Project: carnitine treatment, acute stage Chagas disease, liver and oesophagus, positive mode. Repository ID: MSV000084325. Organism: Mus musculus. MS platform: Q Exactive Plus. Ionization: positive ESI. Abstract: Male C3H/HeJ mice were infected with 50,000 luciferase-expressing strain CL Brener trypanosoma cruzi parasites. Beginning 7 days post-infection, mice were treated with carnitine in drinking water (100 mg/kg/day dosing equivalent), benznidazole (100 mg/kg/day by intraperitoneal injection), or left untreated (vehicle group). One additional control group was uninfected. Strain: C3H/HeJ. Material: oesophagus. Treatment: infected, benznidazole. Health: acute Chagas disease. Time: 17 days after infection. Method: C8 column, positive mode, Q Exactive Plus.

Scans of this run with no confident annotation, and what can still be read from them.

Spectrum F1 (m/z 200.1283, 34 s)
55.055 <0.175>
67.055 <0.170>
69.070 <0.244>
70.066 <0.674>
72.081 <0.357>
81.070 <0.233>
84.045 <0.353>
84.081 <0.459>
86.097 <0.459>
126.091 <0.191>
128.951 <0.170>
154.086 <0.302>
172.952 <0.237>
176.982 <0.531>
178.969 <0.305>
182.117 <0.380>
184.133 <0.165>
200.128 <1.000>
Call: Best ion formula, uncertain: C10H18NO3+.
Annotated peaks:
200.128: C10H18NO3+ (precursor)
182.117: C10H16NO2+
154.086: C8H12NO2+
126.091: C7H12NO+
86.097: C5H12N+
84.081: C5H10N+
84.045: C4H6NO+
81.070: C6H9+
72.081: C4H10N+
70.066: C4H8N+
69.070: C5H9+
67.055: C5H7+
55.055: C4H7+

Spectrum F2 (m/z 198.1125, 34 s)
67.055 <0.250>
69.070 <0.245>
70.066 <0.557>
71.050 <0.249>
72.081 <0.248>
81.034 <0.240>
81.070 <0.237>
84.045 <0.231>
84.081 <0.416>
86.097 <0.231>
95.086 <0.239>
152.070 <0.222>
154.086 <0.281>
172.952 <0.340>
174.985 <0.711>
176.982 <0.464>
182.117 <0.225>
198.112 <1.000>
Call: Ion formula C10H16NO3+; adduct and structure open.
Possible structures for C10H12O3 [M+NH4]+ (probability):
0.11 Coniferyl alcohol, COc1cc(C=CCO)ccc1O
0.89 something else
Annotated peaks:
198.112: C10H16NO3+ (precursor)
154.086: C8H12NO2+
152.070: C8H10NO2+
95.086: C7H11+
86.097: C5H12N+
84.081: C5H10N+
84.045: C4H6NO+
81.070: C6H9+
81.034: C5H5O+
72.081: C4H10N+
71.050: C4H7O+
70.066: C4H8N+
69.070: C5H9+
67.055: C5H7+

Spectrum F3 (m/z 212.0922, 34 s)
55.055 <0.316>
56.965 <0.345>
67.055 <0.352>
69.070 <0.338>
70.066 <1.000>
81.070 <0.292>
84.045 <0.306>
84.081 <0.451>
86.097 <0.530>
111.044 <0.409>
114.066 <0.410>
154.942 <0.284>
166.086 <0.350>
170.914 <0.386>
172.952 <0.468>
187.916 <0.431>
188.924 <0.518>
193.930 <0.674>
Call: Best ion formula, uncertain: C10H14NO4+. This scan alone may not settle the call.
Annotated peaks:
166.086: C9H12NO2+
111.044: C6H7O2+
84.081: C5H10N+
84.045: C4H6NO+
81.070: C6H9+
70.066: C4H8N+
69.070: C5H9+
67.055: C5H7+
55.055: C4H7+

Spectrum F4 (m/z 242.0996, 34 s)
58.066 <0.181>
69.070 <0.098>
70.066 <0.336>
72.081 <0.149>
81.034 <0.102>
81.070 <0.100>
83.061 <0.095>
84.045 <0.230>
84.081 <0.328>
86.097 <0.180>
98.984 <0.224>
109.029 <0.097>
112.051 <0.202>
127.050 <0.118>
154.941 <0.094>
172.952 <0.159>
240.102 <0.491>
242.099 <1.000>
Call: Best ion formula, uncertain: C9H17NNaO5+.
Possible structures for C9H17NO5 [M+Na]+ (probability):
0.17 pantothenic acid, CC(C)(CO)C(O)C(=O)NCCC(=O)O
0.83 something else
Annotated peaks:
242.099: C9H17NNaO5+ (precursor)
109.029: C6H5O2+
86.097: C5H12N+
84.081: C5H10N+
84.045: C4H6NO+
81.070: C6H9+
81.034: C5H5O+
72.081: C4H10N+
70.066: C4H8N+
69.070: C5H9+
58.066: C3H8N+

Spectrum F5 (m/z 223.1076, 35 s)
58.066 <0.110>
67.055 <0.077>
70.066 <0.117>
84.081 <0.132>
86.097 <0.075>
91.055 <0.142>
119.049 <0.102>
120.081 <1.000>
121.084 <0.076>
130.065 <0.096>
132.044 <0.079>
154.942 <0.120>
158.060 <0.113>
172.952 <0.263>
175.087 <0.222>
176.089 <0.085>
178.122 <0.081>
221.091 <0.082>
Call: Best ion formula, uncertain: C11H15N2O3+.
Annotated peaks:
175.087: C10H11N2O+
158.060: C10H8NO+
132.044: C8H6NO+
130.065: C9H8N+
120.081: C8H10N+
119.049: C8H7O+
91.055: C7H7+
86.097: C5H12N+
84.081: C5H10N+
70.066: C4H8N+
67.055: C5H7+
58.066: C3H8N+

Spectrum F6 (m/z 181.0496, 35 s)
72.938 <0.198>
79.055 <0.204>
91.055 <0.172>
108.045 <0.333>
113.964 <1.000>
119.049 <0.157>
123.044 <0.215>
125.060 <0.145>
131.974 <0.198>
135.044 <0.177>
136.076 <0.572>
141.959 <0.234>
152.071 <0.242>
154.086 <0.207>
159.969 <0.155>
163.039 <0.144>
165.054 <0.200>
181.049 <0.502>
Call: Precursor loses H2O to 163.039, CH2O2 to 135.044. Fragments with one fitting formula: 125.060 C7H9O2+, 123.044 C7H7O2+, 108.045 C6H6NO+, 91.055 C7H7+, 79.055 C6H7+. Possible markers: 91.055 (benzyl or tropylium).

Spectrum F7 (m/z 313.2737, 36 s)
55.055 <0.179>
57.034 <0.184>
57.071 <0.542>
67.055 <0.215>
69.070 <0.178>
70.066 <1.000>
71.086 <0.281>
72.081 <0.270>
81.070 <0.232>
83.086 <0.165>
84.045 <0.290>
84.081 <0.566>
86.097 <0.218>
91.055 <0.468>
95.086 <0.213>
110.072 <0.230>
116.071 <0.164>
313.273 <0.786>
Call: Fragments with one fitting formula: 110.072 C5H8N3+, 95.086 C7H11+, 91.055 C7H7+, 86.097 C5H12N+, 84.081 C5H10N+, 84.045 C4H6NO+, 83.086 C6H11+, 81.070 C6H9+, 72.081 C4H10N+, 71.086 C5H11+, 70.066 C4H8N+, 69.070 C5H9+, 67.055 C5H7+, 57.071 C4H9+, 57.034 C3H5O+, 55.055 C4H7+. Possible markers: 110.072 (histidine immonium), 91.055 (benzyl or tropylium), 86.097 (leucine or isoleucine immonium).

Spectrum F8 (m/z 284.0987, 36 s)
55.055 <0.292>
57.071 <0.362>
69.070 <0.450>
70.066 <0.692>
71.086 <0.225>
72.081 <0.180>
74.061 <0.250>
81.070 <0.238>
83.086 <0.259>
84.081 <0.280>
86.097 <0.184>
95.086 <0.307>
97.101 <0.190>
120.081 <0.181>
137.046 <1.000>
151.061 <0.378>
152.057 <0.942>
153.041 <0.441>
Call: Likely formula C10H13N5O5 ([M+H]+, ion C10H14N5O5+). Class: Purine nucleosides. This scan alone may not settle the call.
Possible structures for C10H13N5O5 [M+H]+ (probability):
0.35 Guanosine, Nc1nc2c(ncn2C2OC(CO)C(O)C2O)c(=O)[nH]1
0.65 something else
Annotated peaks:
153.041: C5H5N4O2+
152.057: C5H6N5O+
120.081: C8H10N+
97.101: C7H13+
95.086: C7H11+
84.081: C5H10N+
83.086: C6H11+
81.070: C6H9+
74.061: C3H8NO+
72.081: C4H10N+
71.086: C5H11+
70.066: C4H8N+
69.070: C5H9+
57.071: C4H9+
55.055: C4H7+

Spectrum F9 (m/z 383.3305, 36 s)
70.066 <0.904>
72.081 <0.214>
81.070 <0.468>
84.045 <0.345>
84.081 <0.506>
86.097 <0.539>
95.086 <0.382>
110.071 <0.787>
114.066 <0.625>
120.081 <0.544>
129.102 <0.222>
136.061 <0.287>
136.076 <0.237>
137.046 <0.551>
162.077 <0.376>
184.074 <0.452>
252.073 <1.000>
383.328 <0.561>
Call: Fragments with one fitting formula: 136.076 C8H10NO+, 120.081 C8H10N+, 114.066 C4H8N3O+, 110.071 C5H8N3+, 95.086 C7H11+, 86.097 C5H12N+, 84.081 C5H10N+, 84.045 C4H6NO+, 81.070 C6H9+, 72.081 C4H10N+, 70.066 C4H8N+. Possible markers: 136.076 (tyrosine immonium), 120.081 (phenylalanine immonium), 110.071 (histidine immonium).

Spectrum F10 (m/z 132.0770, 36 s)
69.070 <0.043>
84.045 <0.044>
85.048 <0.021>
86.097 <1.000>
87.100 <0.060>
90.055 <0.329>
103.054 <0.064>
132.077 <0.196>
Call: Ion formula C4H10N3O2+; adduct and structure open. Some main peaks are unassigned, so the spectrum may be mixed.

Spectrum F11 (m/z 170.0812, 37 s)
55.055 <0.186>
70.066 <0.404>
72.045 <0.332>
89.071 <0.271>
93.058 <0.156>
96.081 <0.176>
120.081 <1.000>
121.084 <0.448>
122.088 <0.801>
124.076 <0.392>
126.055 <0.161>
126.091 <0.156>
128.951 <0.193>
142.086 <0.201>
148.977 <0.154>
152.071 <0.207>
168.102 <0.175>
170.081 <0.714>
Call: Likely formula C8H11NO3 ([M+H]+, ion C8H12NO3+). This scan alone may not settle the call.
Possible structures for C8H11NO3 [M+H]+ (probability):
0.18 pyridoxine, Cc1ncc(CO)c(CO)c1O
0.04 1-(2-hydroxyethyl)-5-(hydroxymethyl)pyrrole-2-carbaldehyde, O=Cc1ccc(CO)n1CCO
0.78 something else
Annotated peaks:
170.081: C8H12NO3+ (precursor)
152.071: C8H10NO2+
142.086: C7H12NO2+
126.091: C7H12NO+
126.055: C6H8NO2+
124.076: C7H10NO+
96.081: C6H10N+
93.058: C6H7N+•
72.045: C3H6NO+
70.066: C4H8N+
55.055: C4H7+

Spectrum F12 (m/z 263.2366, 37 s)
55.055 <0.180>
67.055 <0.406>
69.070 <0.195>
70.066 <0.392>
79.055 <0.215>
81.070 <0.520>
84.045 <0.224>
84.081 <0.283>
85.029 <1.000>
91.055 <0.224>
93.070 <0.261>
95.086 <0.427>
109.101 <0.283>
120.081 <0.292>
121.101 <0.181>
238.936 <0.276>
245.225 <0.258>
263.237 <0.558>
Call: Fragments with one fitting formula: 109.101 C8H13+, 95.086 C7H11+, 93.070 C7H9+, 91.055 C7H7+, 81.070 C6H9+, 79.055 C6H7+, 69.070 C5H9+, 67.055 C5H7+, 55.055 C4H7+. Possible markers: 91.055 (benzyl or tropylium).

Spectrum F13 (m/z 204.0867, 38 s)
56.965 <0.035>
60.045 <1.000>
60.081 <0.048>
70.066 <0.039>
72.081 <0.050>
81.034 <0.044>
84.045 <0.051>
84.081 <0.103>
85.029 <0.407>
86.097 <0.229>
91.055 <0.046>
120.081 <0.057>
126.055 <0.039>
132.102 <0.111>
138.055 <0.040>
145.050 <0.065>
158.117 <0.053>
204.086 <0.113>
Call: Ion formula C8H14NO5+; adduct and structure open. This scan alone may not settle the call.
Possible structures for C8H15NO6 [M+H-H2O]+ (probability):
0.09 N-Acetyl-glucopyranosylamine, CC(=O)NC1OC(CO)C(O)C(O)C1O
0.03 N-acetylglucosamine, CC(=O)NC1C(O)OC(CO)C(O)C1O
0.88 something else
Annotated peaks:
204.086: C8H14NO5+ (precursor)
145.050: C6H9O4+
132.102: C6H14NO2+
91.055: C7H7+
86.097: C5H12N+
85.029: C4H5O2+
84.081: C5H10N+
84.045: C4H6NO+
81.034: C5H5O+
72.081: C4H10N+
60.081: C3H10N+
60.045: C2H6NO+

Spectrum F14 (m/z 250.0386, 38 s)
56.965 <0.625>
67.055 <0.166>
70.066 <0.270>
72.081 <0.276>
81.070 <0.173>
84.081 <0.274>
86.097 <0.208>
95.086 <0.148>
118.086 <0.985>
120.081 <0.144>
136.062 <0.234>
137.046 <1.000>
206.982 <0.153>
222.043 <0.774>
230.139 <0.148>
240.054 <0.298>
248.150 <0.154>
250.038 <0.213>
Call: Fragments with one fitting formula: 95.086 C7H11+, 84.081 C5H10N+, 81.070 C6H9+, 72.081 C4H10N+, 70.066 C4H8N+, 67.055 C5H7+. Possible markers: 84.081 (lysine or pipecolate immonium), 70.066 (proline immonium).

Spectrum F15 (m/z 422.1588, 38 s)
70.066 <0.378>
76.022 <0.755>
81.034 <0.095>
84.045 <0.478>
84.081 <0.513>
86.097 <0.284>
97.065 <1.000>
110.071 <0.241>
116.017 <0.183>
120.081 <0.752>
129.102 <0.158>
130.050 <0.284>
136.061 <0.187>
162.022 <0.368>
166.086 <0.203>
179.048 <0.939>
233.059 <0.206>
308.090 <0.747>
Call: Likely formula C16H27N3O8S ([M+H]+, ion C16H28N3O8S+). Class: Carboxylic acids and derivatives.
Possible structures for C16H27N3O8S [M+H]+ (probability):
0.13 CCC(O)C(CC=O)SCC(NC(=O)CCC(N)C(=O)O)C(=O)NCC(=O)O (in silico)
0.87 something else
Annotated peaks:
308.090: C13H14N3O6+
233.059: C8H13N2O4S+
179.048: C5H11N2O3S+
166.086: C9H12NO2+
162.022: C5H8NO3S+
136.061: C4H10NO4+
130.050: C5H8NO3+
129.102: C6H13N2O+
120.081: C8H10N+
116.017: C4H6NOS+
110.071: C5H8N3+
97.065: C6H9O+
86.097: C5H12N+
84.081: C5H10N+
84.045: C4H6NO+
81.034: C5H5O+
76.022: C2H6NS+
70.066: C4H8N+

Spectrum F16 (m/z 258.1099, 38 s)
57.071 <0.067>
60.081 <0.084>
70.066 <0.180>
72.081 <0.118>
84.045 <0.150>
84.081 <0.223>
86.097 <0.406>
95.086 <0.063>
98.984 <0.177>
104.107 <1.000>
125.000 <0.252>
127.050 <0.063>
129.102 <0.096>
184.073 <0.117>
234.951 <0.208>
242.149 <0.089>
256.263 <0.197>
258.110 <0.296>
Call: Tentative formulas, best first: C8H21NO6P+ 0.51. If right, neutral C8H20NO6P, [M+H]+. Assuming C8H21NO6P+: fragment formulas: 184.073 C5H15NO4P+, 125.000 C2H6O4P+, 104.107 C5H14NO+, 98.984 H4O4P+, 95.086 C7H11+, 86.097 C5H12N+, 84.081 C5H10N+, 84.045 C4H6NO+, 72.081 C4H10N+, 70.066 C4H8N+, 60.081 C3H10N+, 57.071 C4H9+. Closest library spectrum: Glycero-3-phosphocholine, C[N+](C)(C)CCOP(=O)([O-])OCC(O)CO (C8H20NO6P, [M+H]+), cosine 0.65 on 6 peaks; too weak to name it.

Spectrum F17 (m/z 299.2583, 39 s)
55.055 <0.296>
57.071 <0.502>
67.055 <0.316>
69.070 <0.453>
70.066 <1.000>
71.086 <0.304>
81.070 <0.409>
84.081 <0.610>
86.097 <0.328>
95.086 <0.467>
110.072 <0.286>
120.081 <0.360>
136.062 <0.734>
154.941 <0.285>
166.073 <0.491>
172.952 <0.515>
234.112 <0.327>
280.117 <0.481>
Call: Fragments with one fitting formula: 95.086 C7H11+, 86.097 C5H12N+, 84.081 C5H10N+, 81.070 C6H9+, 71.086 C5H11+, 70.066 C4H8N+, 69.070 C5H9+, 67.055 C5H7+, 57.071 C4H9+, 55.055 C4H7+. Possible markers: 86.097 (leucine or isoleucine immonium), 84.081 (lysine or pipecolate immonium), 70.066 (proline immonium).

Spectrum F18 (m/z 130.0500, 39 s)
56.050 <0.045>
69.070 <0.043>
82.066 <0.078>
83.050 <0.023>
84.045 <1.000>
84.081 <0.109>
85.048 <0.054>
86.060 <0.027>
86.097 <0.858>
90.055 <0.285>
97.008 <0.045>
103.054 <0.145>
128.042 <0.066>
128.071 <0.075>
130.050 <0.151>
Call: Likely Pyroglutamic acid, O=C1CCC(C(=O)O)N1 or a close isomer (C5H7NO3, [M+H]+). Class: Carboxylic acids and derivatives.
Possible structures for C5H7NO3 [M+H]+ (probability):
0.38 Pyroglutamic acid, O=C1CCC(C(=O)O)N1
0.03 4-hydroxy-2,3-dihydro-1H-pyrrole-2-carboxylic acid, O=C(O)C1CC(O)=CN1
0.59 something else
Annotated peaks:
130.050: C5H8NO3+ (precursor)
84.045: C4H6NO+
56.050: C3H6N+

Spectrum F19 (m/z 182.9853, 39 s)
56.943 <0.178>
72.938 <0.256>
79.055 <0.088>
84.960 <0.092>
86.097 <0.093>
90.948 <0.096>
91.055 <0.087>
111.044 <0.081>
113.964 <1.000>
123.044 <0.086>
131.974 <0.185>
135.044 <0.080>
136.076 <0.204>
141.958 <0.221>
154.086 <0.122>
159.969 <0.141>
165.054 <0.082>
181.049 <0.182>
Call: Likely iron adduct ion: FeC5H7N2O2+.

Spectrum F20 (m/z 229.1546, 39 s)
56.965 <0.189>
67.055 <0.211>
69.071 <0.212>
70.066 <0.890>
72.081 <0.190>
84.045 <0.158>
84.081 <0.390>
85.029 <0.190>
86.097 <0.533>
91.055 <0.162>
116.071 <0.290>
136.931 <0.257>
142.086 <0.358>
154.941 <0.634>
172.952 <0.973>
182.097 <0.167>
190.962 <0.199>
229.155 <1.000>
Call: Likely formula C11H20N2O3 ([M+H]+, ion C11H21N2O3+). This scan alone may not settle the call.
Possible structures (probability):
0.14 isoproterenol, CC(C)NCC(O)c1ccc(O)c(O)c1 as [M+NH4]+
0.04 Tmap, CC(C(=O)N1CCCC1C(=O)[O-])[N+](C)(C)C as [M]+
0.04 Leucylproline, CC(C)CC(N)C(=O)N1CCCC1C(=O)O as [M+H]+
0.78 something else
Annotated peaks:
229.155: C11H21N2O3+ (precursor)
142.086: C7H12NO2+
116.071: C5H10NO2+
91.055: C7H7+
86.097: C5H12N+
85.029: C4H5O2+
84.081: C5H10N+
84.045: C4H6NO+
72.081: C4H10N+
70.066: C4H8N+
69.071: C5H9+
67.055: C5H7+

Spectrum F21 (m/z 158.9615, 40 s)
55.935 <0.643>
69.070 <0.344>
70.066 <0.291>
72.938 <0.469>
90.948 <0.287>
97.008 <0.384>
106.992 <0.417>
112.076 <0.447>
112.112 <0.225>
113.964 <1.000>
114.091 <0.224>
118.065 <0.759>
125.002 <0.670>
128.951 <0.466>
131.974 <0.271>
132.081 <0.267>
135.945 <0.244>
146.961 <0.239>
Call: Likely iron adduct ion: FeC3H5NO3+.

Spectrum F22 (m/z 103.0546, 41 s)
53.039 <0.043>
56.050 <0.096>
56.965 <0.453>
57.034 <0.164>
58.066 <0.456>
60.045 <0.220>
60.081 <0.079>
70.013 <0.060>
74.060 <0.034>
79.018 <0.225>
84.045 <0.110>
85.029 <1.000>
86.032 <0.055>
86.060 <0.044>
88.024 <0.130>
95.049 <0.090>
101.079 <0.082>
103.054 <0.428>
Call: Unknown.

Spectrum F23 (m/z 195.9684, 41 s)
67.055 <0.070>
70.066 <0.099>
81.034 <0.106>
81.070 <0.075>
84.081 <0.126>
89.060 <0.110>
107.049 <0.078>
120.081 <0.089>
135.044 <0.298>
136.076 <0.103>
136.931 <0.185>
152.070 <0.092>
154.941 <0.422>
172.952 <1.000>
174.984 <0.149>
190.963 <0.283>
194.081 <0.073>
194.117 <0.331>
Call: Reads as metal adduct ion.

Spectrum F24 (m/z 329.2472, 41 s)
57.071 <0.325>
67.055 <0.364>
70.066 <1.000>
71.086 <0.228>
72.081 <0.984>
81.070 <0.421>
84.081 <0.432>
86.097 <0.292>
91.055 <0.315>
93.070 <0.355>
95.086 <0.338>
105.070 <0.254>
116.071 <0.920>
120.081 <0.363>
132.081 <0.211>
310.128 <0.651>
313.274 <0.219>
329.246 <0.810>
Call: Fragments with one fitting formula: 120.081 C8H10N+, 116.071 C5H10NO2+, 105.070 C8H9+, 95.086 C7H11+, 93.070 C7H9+, 91.055 C7H7+, 86.097 C5H12N+, 84.081 C5H10N+, 81.070 C6H9+, 72.081 C4H10N+, 71.086 C5H11+, 70.066 C4H8N+, 67.055 C5H7+, 57.071 C4H9+. Possible markers: 120.081 (phenylalanine immonium), 91.055 (benzyl or tropylium), 84.081 (lysine or pipecolate immonium).

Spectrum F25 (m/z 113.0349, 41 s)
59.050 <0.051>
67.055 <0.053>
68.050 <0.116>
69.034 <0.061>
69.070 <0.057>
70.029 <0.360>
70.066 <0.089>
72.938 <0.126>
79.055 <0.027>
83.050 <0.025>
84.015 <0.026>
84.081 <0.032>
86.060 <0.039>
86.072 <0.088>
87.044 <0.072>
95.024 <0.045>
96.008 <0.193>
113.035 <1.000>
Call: Likely formula C4H4N2O2 ([M+H]+, ion C4H5N2O2+).
